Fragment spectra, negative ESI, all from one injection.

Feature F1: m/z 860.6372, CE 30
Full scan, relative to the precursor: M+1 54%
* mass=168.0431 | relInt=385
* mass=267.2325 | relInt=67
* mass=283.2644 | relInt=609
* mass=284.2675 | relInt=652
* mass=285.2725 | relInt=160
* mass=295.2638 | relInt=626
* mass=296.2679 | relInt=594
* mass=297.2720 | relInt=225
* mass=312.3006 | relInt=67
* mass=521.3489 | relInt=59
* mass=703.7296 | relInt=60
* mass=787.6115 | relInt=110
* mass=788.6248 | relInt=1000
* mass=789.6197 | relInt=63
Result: Composition C47H91NO10P-; not identified further. Elutes at 984 s.

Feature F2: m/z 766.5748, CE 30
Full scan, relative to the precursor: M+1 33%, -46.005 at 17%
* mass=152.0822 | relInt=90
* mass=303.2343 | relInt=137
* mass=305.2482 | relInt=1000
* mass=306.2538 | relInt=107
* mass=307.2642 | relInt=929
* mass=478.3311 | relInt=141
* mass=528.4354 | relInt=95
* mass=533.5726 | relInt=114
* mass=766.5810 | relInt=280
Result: Ion formula probably C44H81NO7P-. Class: Glycerophospholipids. Elutes at 983 s.
Annotated peaks: 305.2482 = C20H33O2-; 307.2642 = C20H35O2-; 478.3311 = C24H49NO6P-; 766.5810 = C44H81NO7P- (precursor)

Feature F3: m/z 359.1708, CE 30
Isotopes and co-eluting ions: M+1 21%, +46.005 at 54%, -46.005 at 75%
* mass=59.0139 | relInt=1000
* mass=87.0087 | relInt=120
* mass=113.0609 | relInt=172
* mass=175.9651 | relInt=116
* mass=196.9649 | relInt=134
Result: Ion formula probably C17H27O8-. Elutes at 982 s.
Annotated peaks: 59.0139 = C2H3O2-; 87.0087 = C3H3O3-; 113.0609 = C6H9O2-

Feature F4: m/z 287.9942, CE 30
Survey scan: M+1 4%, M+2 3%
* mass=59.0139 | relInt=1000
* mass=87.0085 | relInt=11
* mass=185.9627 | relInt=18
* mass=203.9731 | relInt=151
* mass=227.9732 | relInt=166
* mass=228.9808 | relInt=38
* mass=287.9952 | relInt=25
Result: Mass differences fit C2H4O2 to 227.9732. Formula candidates: C8H8N3O5P2-, score 0.68. The first would be C8H9N3O5P2 as [M-H]-. If C8H8N3O5P2-: main product ions: 227.9732 C6H4N3O3P2-, 203.9731 C4H4N3O3P2-, 59.0139 C2H3O2-. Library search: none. Elutes at 982 s.

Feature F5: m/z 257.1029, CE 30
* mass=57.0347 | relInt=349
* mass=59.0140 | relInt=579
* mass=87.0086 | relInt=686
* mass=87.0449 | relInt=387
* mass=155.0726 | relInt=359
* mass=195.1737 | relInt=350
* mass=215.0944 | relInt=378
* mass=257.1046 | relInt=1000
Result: Ion formula probably C12H17O6-. The spectrum may be mixed. Elutes at 982 s.
Annotated peaks: 57.0347 = C3H5O-; 59.0140 = C2H3O2-; 87.0086 = C3H3O3-; 87.0449 = C4H7O2-; 257.1046 = C12H17O6- (precursor)

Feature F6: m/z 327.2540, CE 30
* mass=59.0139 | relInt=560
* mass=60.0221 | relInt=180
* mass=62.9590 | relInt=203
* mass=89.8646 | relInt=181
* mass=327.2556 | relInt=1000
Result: Ion formula probably C19H35O4-. The spectrum may be mixed. Elutes at 980 s.
Annotated peaks: 59.0139 = C2H3O2-; 327.2556 = C19H35O4- (precursor)

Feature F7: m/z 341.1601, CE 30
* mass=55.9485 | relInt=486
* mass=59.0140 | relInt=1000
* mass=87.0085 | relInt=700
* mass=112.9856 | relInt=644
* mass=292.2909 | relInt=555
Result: Ion formula probably C17H25O7-. The spectrum may be mixed. Elutes at 981 s.
Annotated peaks: 59.0140 = C2H3O2-; 87.0085 = C3H3O3-

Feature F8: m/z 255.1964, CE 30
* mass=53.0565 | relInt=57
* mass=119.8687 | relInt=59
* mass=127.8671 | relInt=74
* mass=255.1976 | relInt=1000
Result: Composition C15H27O3-; not identified further. A better scan would help confirm this. The spectrum may be mixed. Elutes at 982 s.

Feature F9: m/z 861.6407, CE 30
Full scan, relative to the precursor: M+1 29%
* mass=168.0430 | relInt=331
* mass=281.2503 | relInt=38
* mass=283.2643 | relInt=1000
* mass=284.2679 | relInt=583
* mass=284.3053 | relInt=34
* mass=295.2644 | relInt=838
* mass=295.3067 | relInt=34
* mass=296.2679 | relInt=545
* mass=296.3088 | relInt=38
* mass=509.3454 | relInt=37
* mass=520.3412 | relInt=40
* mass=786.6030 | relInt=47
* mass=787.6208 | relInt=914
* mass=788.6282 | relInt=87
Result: Lipid PC 37:1 (C45H88NO8P, [M+CH3COO]-); chains and positions are not fixed. The selected precursor is its M+1 isotope peak. Elutes at 981 s.

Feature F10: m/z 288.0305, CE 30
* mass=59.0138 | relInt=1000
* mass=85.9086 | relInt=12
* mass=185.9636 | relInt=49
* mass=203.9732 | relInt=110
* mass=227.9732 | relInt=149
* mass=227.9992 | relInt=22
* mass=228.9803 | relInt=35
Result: Formula candidates: C11H12Cl2N3O2-, score 0.60. The first would be C11H13Cl2N3O2 as [M-H]-. If C11H12Cl2N3O2-: main product ions: 227.9732 C8H4Cl2N3O-, 203.9732 C6H4Cl2N3O-, 185.9636 C6H2Cl2N3-, 59.0138 C2H3O2-. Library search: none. The spectrum may be mixed. Elutes at 983 s.

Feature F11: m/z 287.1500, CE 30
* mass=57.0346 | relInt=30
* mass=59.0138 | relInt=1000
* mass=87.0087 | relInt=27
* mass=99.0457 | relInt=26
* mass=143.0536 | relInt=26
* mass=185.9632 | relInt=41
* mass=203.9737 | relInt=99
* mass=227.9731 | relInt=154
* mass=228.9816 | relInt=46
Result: Ion formula probably C14H23O6-. The spectrum may be mixed. Elutes at 982 s.
Annotated peaks: 59.0138 = C2H3O2-

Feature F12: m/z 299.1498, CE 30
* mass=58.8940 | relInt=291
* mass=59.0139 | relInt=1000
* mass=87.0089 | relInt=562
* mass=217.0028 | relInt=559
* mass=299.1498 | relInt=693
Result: Ion formula probably C15H23O6-. A better scan would help confirm this. The spectrum may be mixed. Elutes at 983 s.
Annotated peaks: 59.0139 = C2H3O2-; 87.0089 = C3H3O3-; 299.1498 = C15H23O6- (precursor)

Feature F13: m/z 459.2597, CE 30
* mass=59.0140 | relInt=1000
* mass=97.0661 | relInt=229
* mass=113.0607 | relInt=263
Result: Ion formula probably C23H39O9-. The spectrum may be mixed. Elutes at 981 s.
Annotated peaks: 59.0140 = C2H3O2-; 97.0661 = C6H9O-; 113.0607 = C6H9O2-

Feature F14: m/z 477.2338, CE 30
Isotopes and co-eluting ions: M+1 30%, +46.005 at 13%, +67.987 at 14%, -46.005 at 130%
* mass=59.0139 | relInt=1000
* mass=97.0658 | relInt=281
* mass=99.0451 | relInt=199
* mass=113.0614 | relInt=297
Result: Ion formula probably C22H37O11-. Elutes at 981 s.
Annotated peaks: 59.0139 = C2H3O2-; 97.0658 = C6H9O-; 99.0451 = C5H7O2-; 113.0614 = C6H9O2-

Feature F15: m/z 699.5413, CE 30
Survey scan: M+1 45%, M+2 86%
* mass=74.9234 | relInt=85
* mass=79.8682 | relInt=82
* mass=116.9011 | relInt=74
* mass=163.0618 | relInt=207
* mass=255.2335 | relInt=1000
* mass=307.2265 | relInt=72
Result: Ion formula probably C40H75O9-. A better scan would help confirm this. Elutes at 982 s.
Annotated peaks: 163.0618 = C6H11O5-; 255.2335 = C16H31O2-

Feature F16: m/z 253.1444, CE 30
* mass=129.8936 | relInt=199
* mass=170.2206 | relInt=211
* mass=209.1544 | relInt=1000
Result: C14H21O4-; most likely C14H22O4 as [M-H]-. No structure assigned. The spectrum may be mixed. Elutes at 980 s.
Annotated peaks: 209.1544 = C13H21O2-
Candidates for C14H22O4 [M-H]-, with the chance of each: C=C1C(=O)OC(CCCCCCCC)C1C(=O)O (26%); 4-methyl-2-octyl-5-oxo-2H-furan-3-carboxylic acid, CCCCCCCCC1OC(=O)C(C)=C1C(=O)O (3%); something else (71%)

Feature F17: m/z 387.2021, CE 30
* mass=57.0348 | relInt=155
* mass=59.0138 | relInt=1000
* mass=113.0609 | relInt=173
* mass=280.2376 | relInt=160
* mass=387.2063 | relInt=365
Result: Ion formula probably C19H31O8-. The spectrum may be mixed. Elutes at 980 s.
Annotated peaks: 57.0348 = C3H5O-; 59.0138 = C2H3O2-; 113.0609 = C6H9O2-; 387.2063 = C19H31O8- (precursor)

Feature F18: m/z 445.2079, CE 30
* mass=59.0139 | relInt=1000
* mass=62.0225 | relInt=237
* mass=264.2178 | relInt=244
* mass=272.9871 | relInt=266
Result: Ion formula probably C21H33O10-. A better scan would help confirm this. The spectrum may be mixed. Elutes at 983 s.
Annotated peaks: 59.0139 = C2H3O2-

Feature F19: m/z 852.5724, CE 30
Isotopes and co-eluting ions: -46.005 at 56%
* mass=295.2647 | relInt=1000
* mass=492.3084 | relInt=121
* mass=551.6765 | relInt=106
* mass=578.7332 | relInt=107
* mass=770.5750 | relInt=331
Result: Ion formula probably C45H84NNaO10P-. This ion alone may not settle the call. Elutes at 982 s.
Annotated peaks: 295.2647 = C19H35O2-

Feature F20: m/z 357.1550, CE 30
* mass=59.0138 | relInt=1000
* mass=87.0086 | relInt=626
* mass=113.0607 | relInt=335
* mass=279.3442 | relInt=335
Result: Ion formula probably C17H25O8-. The spectrum may be mixed. Elutes at 981 s.
Annotated peaks: 59.0138 = C2H3O2-; 87.0086 = C3H3O3-; 113.0607 = C6H9O2-

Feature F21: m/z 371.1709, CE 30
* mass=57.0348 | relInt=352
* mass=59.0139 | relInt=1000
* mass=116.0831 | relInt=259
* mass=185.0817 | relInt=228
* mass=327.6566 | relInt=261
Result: Ion formula probably C18H27O8-. The spectrum may be mixed. Elutes at 979 s.
Annotated peaks: 57.0348 = C3H5O-; 59.0139 = C2H3O2-; 185.0817 = C9H13O4-

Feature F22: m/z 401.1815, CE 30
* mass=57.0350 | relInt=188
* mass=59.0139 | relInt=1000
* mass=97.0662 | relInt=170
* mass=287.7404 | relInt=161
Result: Ion formula probably C19H29O9-. The spectrum may be mixed. Elutes at 983 s.
Annotated peaks: 57.0350 = C3H5O-; 59.0139 = C2H3O2-; 97.0662 = C6H9O-

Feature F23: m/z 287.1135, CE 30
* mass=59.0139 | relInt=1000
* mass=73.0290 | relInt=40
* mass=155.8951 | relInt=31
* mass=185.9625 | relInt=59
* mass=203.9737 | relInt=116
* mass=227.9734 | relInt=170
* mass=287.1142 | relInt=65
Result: Ion formula probably C13H19O7-. The spectrum may be mixed. Elutes at 980 s.
Annotated peaks: 59.0139 = C2H3O2-; 287.1142 = C13H19O7- (precursor)

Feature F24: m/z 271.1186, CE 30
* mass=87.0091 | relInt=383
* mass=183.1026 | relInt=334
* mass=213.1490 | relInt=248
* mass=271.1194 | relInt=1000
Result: Ion formula probably C13H19O6-. The spectrum may be mixed. Elutes at 982 s.
Annotated peaks: 87.0091 = C3H3O3-; 183.1026 = C10H15O3-; 271.1194 = C13H19O6- (precursor)

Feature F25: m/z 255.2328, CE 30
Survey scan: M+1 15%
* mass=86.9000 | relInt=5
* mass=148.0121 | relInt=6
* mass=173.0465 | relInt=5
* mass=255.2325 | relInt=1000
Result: Ion formula probably C16H31O2-. A better scan would help confirm this. Elutes at 980 s.

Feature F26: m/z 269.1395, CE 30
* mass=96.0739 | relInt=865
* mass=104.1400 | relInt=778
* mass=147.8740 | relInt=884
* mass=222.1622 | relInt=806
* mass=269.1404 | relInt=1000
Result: Ion formula probably C14H21O5-. A better scan would help confirm this. The spectrum may be mixed. Elutes at 983 s.

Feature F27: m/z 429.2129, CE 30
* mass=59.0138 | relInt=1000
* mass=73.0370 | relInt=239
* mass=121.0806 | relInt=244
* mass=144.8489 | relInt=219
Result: Ion formula probably C21H33O9-. A better scan would help confirm this. The spectrum may be mixed. Elutes at 983 s.
Annotated peaks: 59.0138 = C2H3O2-

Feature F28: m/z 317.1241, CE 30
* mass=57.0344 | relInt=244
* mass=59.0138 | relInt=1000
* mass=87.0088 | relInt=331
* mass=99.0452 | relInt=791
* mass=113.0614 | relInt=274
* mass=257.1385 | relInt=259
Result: Ion formula probably C14H21O8-. The spectrum may be mixed. Elutes at 981 s.
Annotated peaks: 57.0344 = C3H5O-; 59.0138 = C2H3O2-; 87.0088 = C3H3O3-; 99.0452 = C5H7O2-; 113.0614 = C6H9O2-

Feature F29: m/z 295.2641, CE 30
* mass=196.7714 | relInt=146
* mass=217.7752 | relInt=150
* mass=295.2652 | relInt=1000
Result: Composition C19H35O2-; not identified further. May be an in-source fragment. The spectrum may be mixed. Elutes at 981 s.

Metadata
Organism: Caenorhabditis elegans
Mass spectrometer: Thermo Orbitrap ID-X Tribrid
Preparation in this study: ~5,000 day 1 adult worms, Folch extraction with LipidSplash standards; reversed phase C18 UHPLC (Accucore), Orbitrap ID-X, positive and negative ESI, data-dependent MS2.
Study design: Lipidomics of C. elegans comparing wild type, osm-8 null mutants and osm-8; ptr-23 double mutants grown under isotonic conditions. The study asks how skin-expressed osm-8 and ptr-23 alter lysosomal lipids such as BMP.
Sample metadata: time: day 1 adult; material: whole worms (day 1 adults); medium: NGM plates with OP50, 51 mM NaCl; genotype: wild type; method: negative mode lipidomics, C18
Data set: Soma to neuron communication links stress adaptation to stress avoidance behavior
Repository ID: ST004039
